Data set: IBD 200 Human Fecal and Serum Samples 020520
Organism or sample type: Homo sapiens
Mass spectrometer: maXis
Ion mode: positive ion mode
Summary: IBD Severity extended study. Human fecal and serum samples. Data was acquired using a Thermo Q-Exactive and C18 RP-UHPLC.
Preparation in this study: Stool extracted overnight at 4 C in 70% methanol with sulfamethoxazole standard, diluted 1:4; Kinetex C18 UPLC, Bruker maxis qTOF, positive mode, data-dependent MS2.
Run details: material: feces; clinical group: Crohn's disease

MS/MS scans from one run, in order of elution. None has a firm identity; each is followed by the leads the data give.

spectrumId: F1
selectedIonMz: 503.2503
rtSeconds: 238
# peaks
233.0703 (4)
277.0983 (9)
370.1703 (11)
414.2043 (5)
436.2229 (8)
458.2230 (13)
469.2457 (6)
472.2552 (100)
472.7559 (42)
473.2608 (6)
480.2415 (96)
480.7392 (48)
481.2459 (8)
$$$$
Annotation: Tentative composition C25H35N4O7+. A better scan would help confirm this. Some main peaks are unassigned, so the spectrum may be mixed.

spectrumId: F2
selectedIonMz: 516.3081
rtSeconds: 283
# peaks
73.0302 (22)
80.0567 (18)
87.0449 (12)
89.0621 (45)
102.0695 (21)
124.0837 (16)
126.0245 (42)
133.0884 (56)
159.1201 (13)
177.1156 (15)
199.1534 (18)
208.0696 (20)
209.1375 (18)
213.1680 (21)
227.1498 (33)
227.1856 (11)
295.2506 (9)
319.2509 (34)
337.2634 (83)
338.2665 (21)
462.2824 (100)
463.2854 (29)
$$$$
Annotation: Tentative composition C26H47NO7P+.

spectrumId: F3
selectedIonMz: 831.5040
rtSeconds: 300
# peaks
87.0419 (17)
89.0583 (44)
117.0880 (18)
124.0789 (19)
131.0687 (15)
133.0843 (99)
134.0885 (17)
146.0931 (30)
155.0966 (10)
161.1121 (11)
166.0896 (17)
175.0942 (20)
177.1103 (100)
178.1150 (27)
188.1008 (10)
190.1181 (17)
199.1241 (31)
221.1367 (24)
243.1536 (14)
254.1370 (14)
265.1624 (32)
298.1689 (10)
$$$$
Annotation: Tentatively 3a-7,12-diketo-cholanic-acid, CC(CCC(=O)O)C1CCC2C3C(=O)CC4CC(O)CCC4(C)C3CC(=O)C12C or a related isomer (C24H36O5, [2M+Na]+). This ion alone may not settle the call.
Peak formulas, by exact mass: 265.1624: C12H25O6+; 243.1536: C11H24NaO4+; 131.0687: C6H11O3+

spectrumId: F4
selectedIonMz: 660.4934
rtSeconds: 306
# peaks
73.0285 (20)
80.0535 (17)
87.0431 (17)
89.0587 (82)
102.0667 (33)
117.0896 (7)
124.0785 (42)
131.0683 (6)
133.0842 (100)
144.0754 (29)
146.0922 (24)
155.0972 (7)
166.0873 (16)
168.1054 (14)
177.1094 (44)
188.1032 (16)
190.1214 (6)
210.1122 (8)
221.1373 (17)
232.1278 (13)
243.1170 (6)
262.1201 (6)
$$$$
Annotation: Tentative composition C32H70NO12+.
Ranked candidates for C32H66O12 [M+NH4]+: CCCCCCCCCCOCCOCCOCCOCCOCCOCCOCCOCCOCCOCCOCCO (21%); not listed (79%)
Peak formulas, by exact mass: 243.1170: C19H15+; 210.1122: C11H16NO3+; 190.1214: C12H16NO+; 131.0683: C6H11O3+; 117.0896: C6H13O2+; 89.0587: C4H9O2+; 87.0431: C4H7O2+; 73.0285: C3H5O2+
